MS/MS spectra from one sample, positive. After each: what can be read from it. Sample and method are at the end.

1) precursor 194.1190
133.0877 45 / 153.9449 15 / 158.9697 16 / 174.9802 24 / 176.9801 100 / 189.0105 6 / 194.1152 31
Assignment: Reads as inorganic or metal-containing ion. A better scan would help confirm this. Confidence 0.78. RT 2.6 min.

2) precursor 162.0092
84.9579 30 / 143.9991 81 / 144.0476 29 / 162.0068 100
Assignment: Reads as inorganic or metal-containing ion. A better scan would help confirm this. Confidence 0.78. RT 2.6 min.

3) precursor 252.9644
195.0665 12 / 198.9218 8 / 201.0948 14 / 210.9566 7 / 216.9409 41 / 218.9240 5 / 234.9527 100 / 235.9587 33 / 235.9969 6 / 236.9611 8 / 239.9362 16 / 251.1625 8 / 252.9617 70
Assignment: Reads as inorganic or metal-containing ion. Confidence 0.80. RT 2.6 min.

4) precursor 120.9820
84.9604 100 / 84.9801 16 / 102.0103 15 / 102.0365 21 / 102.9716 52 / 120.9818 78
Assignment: Reads as inorganic or metal-containing ion. A better scan would help confirm this. Confidence 0.76. RT 2.5 min.

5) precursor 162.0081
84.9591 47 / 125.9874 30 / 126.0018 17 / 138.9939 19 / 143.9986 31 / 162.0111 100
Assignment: Reads as metal adduct ion. Confidence 0.53. RT 2.5 min.

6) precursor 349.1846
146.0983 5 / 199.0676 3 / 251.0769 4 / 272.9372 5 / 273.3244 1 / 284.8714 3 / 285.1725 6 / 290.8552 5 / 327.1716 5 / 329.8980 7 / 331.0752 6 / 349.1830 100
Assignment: Ion formula C14H30NaO8+; adduct and structure open. Another ion of the same compound would help confirm this. RT 2.3 min.

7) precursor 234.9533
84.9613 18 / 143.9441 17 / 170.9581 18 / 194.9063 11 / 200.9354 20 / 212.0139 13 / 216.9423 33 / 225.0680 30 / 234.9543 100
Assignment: [M+H]+ of C6H7BrN2OS; best candidate, uncertain: (5-bromo-2-methylsulfanylpyrimidin-4-yl)methanol, CSc1ncc(Br)c(CO)n1. RT 2.3 min.

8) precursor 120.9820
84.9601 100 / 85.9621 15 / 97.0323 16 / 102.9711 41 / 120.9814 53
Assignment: Reads as inorganic or metal-containing ion. A better scan would help confirm this. Confidence 0.78. RT 2.7 min.

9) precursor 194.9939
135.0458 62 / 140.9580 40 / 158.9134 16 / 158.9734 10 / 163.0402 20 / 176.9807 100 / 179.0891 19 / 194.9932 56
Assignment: Reads as inorganic or metal-containing ion. Confidence 0.80. RT 2.3 min.

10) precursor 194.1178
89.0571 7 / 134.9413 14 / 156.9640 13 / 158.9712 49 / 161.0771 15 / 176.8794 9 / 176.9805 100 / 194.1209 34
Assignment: Reads as inorganic or metal-containing ion. A better scan would help confirm this. Confidence 0.78. RT 2.3 min.

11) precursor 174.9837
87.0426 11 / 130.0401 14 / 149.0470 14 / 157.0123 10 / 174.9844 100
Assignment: Reads as inorganic or metal-containing ion. A better scan would help confirm this. Confidence 0.62. RT 2.4 min.

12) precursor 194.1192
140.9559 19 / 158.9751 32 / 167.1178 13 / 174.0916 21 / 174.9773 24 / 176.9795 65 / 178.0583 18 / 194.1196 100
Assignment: Reads as inorganic or metal-containing ion. A better scan would help confirm this. Confidence 0.78. RT 2.6 min.

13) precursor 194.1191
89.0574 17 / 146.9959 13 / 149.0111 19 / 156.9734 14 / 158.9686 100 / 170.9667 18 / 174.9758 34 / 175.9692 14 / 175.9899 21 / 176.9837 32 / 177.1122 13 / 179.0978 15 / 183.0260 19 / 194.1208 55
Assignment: Reads as inorganic or metal-containing ion. A better scan would help confirm this. Confidence 0.78. RT 2.4 min.

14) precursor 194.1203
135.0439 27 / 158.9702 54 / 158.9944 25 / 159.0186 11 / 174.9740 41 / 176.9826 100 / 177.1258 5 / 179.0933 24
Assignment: Reads as inorganic or metal-containing ion. Confidence 0.80. RT 2.6 min.

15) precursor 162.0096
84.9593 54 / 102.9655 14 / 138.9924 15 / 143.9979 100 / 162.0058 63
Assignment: Reads as inorganic or metal-containing ion. A better scan would help confirm this. Confidence 0.67. RT 2.3 min.

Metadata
Species: Homo sapiens
Instrument: maXis
Clinical group: healthy
Material: facial skin swab
Extract: ethanol-water 1:1
Method: C18 reverse phase, ESI positive, maXis
Study: Shiseido skin samples
Repository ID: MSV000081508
